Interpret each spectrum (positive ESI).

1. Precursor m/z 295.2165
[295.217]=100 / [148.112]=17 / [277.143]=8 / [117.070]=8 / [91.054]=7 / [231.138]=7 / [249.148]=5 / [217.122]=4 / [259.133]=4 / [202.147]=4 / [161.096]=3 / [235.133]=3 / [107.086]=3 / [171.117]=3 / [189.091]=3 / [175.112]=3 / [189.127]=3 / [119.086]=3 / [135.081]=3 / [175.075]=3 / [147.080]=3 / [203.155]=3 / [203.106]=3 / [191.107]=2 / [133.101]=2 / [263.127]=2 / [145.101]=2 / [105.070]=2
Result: Composition C20H27N2+; not identified further. It comes off at 6.7 min.

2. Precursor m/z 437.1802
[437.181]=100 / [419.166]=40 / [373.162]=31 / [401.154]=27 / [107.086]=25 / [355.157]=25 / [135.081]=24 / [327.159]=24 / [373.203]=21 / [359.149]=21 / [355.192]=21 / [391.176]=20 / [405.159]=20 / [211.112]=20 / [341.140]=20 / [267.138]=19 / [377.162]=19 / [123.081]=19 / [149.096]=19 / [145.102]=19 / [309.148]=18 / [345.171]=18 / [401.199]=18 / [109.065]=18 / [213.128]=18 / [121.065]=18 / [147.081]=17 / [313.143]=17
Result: Tentative composition C22H29O9+. It comes off at 6.3 min.
Peaks:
107.086 = C8H11+
109.065 = C7H9O+
121.065 = C8H9O+
123.081 = C8H11O+
135.081 = C9H11O+
145.102 = C11H13+
147.081 = C10H11O+
149.096 = C10H13O+
211.112 = C15H15O+
213.128 = C15H17O+
267.138 = C18H19O2+
309.148 = C20H21O3+
327.159 = C20H23O4+
341.140 = C20H21O5+ loss of C2H8O4
345.171 = C20H25O5+ loss of C2H4O4
359.149 = C20H23O6+ loss of C2H6O3
391.176 = C21H27O7+ loss of CH2O2
437.181 = C22H29O9+ precursor

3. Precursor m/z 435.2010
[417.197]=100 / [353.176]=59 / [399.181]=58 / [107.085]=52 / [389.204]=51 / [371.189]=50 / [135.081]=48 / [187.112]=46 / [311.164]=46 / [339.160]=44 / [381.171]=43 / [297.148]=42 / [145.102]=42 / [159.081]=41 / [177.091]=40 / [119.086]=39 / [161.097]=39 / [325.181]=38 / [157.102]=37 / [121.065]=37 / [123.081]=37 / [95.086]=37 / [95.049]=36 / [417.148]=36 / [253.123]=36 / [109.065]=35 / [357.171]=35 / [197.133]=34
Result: Tentative composition C23H31O8+. It comes off at 6.5 min.
Peaks:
95.049 = C6H7O+
95.086 = C7H11+
107.085 = C8H11+
109.065 = C7H9O+
119.086 = C9H11+
121.065 = C8H9O+
123.081 = C8H11O+
135.081 = C9H11O+
145.102 = C11H13+
157.102 = C12H13+
159.081 = C11H11O+
161.097 = C11H13O+
177.091 = C11H13O2+
187.112 = C13H15O+
197.133 = C15H17+
253.123 = C17H17O2+
297.148 = C19H21O3+
311.164 = C20H23O3+
325.181 = C21H25O3+
339.160 = C21H23O4+ loss of C2H8O4
353.176 = C22H25O4+ loss of CH6O4
357.171 = C21H25O5+ loss of C2H6O3
381.171 = C23H25O5+ loss of 3 H2O
399.181 = C23H27O6+ loss of 2 H2O

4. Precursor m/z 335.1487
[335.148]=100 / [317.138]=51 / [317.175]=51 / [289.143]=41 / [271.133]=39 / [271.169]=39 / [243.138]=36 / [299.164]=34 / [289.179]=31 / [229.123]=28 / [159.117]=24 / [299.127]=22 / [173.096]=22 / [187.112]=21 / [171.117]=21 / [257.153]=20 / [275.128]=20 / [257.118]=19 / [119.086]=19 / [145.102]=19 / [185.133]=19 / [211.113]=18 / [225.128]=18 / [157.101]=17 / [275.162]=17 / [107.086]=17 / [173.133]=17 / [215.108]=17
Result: Ion C18H23O6+, likely [M+H]+ of C18H22O6; structure open. It comes off at 6.7 min.
Peaks:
107.086 = C8H11+
119.086 = C9H11+
145.102 = C11H13+
157.101 = C12H13+
159.117 = C12H15+
171.117 = C13H15+
173.096 = C12H13O+
173.133 = C13H17+
185.133 = C14H17+
187.112 = C13H15O+
211.113 = C15H15O+
215.108 = C14H15O2+
225.128 = C16H17O+
229.123 = C15H17O2+
243.138 = C16H19O2+ loss of C2H4O4
257.118 = C16H17O3+ loss of C2H6O3
257.153 = C17H21O2+ loss of CH2O4
271.133 = C17H19O3+ loss of CH2O2 + H2O
275.128 = C16H19O4+ loss of C2H4O2
289.143 = C17H21O4+ loss of CH2O2
299.127 = C18H19O4+ loss of 2 H2O
317.138 = C18H21O5+ loss of H2O
335.148 = C18H23O6+ precursor

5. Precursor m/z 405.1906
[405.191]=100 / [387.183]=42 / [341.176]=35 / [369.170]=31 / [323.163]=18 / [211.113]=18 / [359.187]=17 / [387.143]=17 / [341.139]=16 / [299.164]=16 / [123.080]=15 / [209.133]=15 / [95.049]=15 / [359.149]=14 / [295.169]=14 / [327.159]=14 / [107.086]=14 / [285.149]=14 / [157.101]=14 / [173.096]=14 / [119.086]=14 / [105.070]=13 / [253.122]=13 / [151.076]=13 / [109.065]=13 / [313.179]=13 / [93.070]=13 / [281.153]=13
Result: Ion C22H29O7+, likely [M+H]+ of C22H28O7; structure open. It comes off at 6.4 min.
Peaks:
93.070 = C7H9+
95.049 = C6H7O+
105.070 = C8H9+
107.086 = C8H11+
109.065 = C7H9O+
119.086 = C9H11+
123.080 = C8H11O+
151.076 = C9H11O2+
157.101 = C12H13+
173.096 = C12H13O+
209.133 = C16H17+
253.122 = C17H17O2+
281.153 = C19H21O2+
285.149 = C18H21O3+
295.169 = C20H23O2+
299.164 = C19H23O3+
313.179 = C20H25O3+ loss of C2H4O4
323.163 = C21H23O3+ loss of CH6O4
327.159 = C20H23O4+ loss of C2H6O3
341.139 = C20H21O5+ loss of C2H8O2
341.176 = C21H25O4+ loss of CH2O2 + H2O
359.149 = C20H23O6+ loss of C2H6O
359.187 = C21H27O5+ loss of CH2O2
369.170 = C22H25O5+ loss of 2 H2O
405.191 = C22H29O7+ precursor

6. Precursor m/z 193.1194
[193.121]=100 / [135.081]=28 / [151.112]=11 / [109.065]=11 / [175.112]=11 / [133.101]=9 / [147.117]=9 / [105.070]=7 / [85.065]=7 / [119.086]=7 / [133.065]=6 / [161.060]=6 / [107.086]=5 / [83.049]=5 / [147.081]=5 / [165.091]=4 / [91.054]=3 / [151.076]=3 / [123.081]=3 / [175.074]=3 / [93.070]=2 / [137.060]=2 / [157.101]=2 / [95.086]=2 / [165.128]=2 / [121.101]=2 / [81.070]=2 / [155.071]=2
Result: Composition C10H18NaO2+; not identified further. This ion alone may not settle the call. It comes off at 6.4 min.

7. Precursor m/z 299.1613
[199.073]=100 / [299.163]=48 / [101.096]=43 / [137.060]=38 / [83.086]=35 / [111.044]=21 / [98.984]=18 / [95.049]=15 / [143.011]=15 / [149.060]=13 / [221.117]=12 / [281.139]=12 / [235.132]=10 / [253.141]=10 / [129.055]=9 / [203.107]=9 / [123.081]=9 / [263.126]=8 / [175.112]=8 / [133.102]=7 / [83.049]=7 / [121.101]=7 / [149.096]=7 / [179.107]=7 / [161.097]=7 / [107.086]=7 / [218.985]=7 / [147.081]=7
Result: [M+H]+ of C12H27O6P; probably Bis(2-butoxyethyl) hydrogen phosphate, CCCCOCCOP(=O)(O)OCCOCCCC or a near isomer. It comes off at 6.3 min.
Peaks:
83.049 = C5H7O+
83.086 = C6H11+
95.049 = C6H7O+
98.984 = H4O4P+
101.096 = C6H13O+
107.086 = C8H11+
111.044 = C6H7O2+
121.101 = C9H13+
123.081 = C8H11O+
129.055 = C6H9O3+
133.102 = C10H13+
137.060 = C8H9O2+
143.011 = C2H8O5P+
147.081 = C10H11O+
149.060 = C9H9O2+
149.096 = C10H13O+
161.097 = C11H13O+
179.107 = C11H15O2+
199.073 = C6H16O5P+
299.163 = C12H28O6P+ precursor
Structure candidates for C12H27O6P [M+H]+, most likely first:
Bis(2-butoxyethyl) hydrogen phosphate, CCCCOCCOP(=O)(O)OCCOCCCC, p=0.43
other, p=0.57

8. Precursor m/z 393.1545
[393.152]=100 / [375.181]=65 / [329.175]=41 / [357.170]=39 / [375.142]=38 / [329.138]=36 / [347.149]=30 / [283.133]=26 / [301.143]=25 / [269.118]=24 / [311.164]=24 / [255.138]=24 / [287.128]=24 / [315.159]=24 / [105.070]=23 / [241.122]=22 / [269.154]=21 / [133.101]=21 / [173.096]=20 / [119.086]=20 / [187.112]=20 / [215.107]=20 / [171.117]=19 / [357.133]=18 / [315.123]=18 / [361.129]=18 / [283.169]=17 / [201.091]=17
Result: Mass differences fit CH4O to 361.129, 2 H2O to 357.133, CH2O2 to 347.149, CH2O2 + H2O to 329.138. By mass alone: 171.117 C13H15+, 133.101 C10H13+, 119.086 C9H11+, 105.070 C8H9+. It comes off at 6.5 min.

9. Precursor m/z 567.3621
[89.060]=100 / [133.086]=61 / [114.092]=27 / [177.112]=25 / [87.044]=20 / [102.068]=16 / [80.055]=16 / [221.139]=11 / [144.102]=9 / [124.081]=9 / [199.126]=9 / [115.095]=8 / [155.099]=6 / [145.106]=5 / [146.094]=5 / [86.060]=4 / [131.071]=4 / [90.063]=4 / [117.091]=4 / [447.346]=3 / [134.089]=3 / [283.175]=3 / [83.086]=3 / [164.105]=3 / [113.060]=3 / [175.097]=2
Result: Ranked ion formulas (unconfirmed): C28H52N2NaO8+ 0.21. By mass alone: 144.102 C7H14NO2+, 133.086 C6H13O3+, 114.092 C6H12NO+, 89.060 C4H9O2+, 87.044 C4H7O2+. It comes off at 6.4 min.

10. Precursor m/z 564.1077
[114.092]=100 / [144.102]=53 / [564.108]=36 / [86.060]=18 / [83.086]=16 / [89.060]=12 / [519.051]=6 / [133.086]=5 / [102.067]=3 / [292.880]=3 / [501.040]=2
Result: Ranked ion formulas (unconfirmed): C16H27N3O17P+ 0.15. By mass alone: 144.102 C7H14NO2+, 133.086 C6H13O3+, 114.092 C6H12NO+, 89.060 C4H9O2+, 86.060 C4H8NO+, 83.086 C6H11+. It comes off at 6.4 min.

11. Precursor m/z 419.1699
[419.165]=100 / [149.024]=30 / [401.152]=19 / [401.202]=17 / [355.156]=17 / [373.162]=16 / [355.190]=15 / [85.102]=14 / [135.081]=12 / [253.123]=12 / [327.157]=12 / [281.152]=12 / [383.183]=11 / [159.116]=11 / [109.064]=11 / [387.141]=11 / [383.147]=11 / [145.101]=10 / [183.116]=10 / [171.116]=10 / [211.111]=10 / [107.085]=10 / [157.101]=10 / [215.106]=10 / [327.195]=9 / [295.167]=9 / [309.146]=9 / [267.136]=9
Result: By mass alone: 135.081 C9H11O+, 109.064 C7H9O+, 85.102 C6H13+. It comes off at 6.5 min.

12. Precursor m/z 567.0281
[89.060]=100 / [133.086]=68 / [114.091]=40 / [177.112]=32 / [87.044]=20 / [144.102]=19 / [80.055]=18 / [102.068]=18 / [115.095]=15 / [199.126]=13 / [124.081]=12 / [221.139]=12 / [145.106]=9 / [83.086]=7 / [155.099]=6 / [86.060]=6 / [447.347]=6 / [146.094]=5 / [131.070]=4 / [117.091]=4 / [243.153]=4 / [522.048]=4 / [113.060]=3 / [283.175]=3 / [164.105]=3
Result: By mass alone: 144.102 C7H14NO2+, 133.086 C6H13O3+, 114.091 C6H12NO+, 89.060 C4H9O2+, 87.044 C4H7O2+, 86.060 C4H8NO+, 83.086 C6H11+. It comes off at 6.4 min.

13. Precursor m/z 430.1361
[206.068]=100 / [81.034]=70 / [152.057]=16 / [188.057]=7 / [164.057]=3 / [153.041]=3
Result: By mass alone: 81.034 C5H5O+. It comes off at 6.6 min.

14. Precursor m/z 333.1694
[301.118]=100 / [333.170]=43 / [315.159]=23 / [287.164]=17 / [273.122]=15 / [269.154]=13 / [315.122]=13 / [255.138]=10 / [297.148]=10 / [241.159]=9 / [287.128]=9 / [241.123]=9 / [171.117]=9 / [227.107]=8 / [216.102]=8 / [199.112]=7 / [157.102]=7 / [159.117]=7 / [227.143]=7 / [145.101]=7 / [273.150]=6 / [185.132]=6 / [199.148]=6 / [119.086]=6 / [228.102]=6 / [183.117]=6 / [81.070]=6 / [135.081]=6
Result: Composition C19H25O5+; not identified further. It comes off at 6.4 min.

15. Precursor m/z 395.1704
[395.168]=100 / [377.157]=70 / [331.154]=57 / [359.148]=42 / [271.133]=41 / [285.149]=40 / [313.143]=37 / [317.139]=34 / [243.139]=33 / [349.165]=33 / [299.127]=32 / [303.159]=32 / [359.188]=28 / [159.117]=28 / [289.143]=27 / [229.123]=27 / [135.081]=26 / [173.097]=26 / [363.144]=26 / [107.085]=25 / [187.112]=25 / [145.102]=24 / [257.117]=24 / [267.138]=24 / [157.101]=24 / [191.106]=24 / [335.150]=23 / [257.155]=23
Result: Ion C20H27O8+, likely [M+H]+ of C20H26O8; structure open. It comes off at 6.5 min.
Peaks:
107.085 = C8H11+
135.081 = C9H11O+
145.102 = C11H13+
157.101 = C12H13+
159.117 = C12H15+
173.097 = C12H13O+
187.112 = C13H15O+
191.106 = C12H15O2+
229.123 = C15H17O2+
243.139 = C16H19O2+
257.117 = C16H17O3+
267.138 = C18H19O2+
271.133 = C17H19O3+
285.149 = C18H21O3+
289.143 = C17H21O4+
299.127 = C18H19O4+ loss of C2H8O4
303.159 = C18H23O4+ loss of C2H4O4
313.143 = C19H21O4+ loss of CH6O4
317.139 = C18H21O5+ loss of C2H6O3
331.154 = C19H23O5+ loss of CH2O2 + H2O
335.150 = C18H23O6+ loss of C2H4O2
349.165 = C19H25O6+ loss of CH2O2
359.148 = C20H23O6+ loss of 2 H2O
363.144 = C19H23O7+ loss of CH4O
395.168 = C20H27O8+ precursor

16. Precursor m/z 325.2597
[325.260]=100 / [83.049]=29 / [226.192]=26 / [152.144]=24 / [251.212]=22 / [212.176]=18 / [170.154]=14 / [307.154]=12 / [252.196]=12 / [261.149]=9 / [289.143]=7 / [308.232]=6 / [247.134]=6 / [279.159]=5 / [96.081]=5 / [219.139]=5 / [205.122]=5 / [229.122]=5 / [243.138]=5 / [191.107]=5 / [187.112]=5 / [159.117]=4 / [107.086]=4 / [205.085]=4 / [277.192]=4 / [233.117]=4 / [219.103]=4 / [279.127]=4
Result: Tentative composition C17H33N4O2+. It comes off at 6.5 min.
Peaks:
83.049 = C5H7O+
96.081 = C6H10N+
107.086 = C8H11+
152.144 = C10H18N+
159.117 = C12H15+
170.154 = C10H20NO+
212.176 = C11H22N3O+
226.192 = C12H24N3O+ loss of C5H9NO
251.212 = C15H27N2O+ loss of C2H6N2O
252.196 = C15H26NO2+ loss of C2H7N3
325.260 = C17H33N4O2+ precursor

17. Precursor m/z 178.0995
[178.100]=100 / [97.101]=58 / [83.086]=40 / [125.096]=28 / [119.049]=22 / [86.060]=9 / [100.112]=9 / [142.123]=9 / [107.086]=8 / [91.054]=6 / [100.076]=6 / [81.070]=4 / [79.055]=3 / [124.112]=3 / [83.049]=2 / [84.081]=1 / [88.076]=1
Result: Tentatively 8-chlorooctanamide, NC(=O)CCCCCCCCl (C8H16ClNO, [M+H]+). Likely class: Fatty Acyls. It comes off at 6.7 min.
Peaks:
79.055 = C6H7+ loss of C2H10ClNO
81.070 = C6H9+ loss of C2H8ClNO
83.086 = C6H11+ loss of C2H6ClNO
86.060 = C4H8NO+ loss of C4H9Cl
97.101 = C7H13+ loss of CH4ClNO
100.076 = C5H10NO+ loss of C3H7Cl
100.112 = C6H14N+ loss of C2H3ClO
124.112 = C8H14N+ loss of H3ClO
142.123 = C8H16NO+ loss of HCl
178.100 = C8H17ClNO+ precursor
Structure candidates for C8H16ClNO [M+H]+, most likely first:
8-chlorooctanamide, NC(=O)CCCCCCCCl, p=0.64
other, p=0.36

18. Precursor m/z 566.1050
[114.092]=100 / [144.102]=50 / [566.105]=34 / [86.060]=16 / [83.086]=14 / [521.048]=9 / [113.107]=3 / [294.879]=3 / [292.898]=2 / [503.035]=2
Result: By mass alone: 144.102 C7H14NO2+, 114.092 C6H12NO+, 86.060 C4H8NO+, 83.086 C6H11+. It comes off at 6.4 min.

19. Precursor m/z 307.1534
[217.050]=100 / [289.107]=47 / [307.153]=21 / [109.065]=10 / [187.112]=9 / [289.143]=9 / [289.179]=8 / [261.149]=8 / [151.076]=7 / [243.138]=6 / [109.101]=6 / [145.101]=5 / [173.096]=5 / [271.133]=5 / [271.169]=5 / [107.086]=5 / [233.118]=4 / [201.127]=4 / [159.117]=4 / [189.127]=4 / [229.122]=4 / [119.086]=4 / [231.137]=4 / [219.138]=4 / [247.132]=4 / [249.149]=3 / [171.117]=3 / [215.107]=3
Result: Ion C17H23O5+, likely [M+H]+ of C17H22O5; structure open. Some main peaks are unassigned, so the spectrum may be mixed. It comes off at 6.7 min.

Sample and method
Source given for the study: environmental samples
Mass spectrometer: Q-Exactive
Study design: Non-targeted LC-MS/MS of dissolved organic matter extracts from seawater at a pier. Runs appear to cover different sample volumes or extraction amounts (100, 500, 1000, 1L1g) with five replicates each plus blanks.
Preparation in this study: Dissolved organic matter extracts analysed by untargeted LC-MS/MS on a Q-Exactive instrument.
Sample metadata: material: seawater dissolved organic matter extract; method: Q-Exactive LC-MS/MS
Data set: DOM Scripps Pier - 02162016
Tags: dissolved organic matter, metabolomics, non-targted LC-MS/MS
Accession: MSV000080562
